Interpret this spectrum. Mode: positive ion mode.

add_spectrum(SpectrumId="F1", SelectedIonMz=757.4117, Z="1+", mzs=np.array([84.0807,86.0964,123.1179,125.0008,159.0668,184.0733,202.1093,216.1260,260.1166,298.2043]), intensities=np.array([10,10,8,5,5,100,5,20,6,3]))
Formula: undetermined. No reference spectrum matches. Observed at 2.3 min.

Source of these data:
Acquired on: Q Exactive
Method: C18 RP-UHPLC, positive mode, Q Exactive
Run type: blank
Data set: ONR HumanStudy
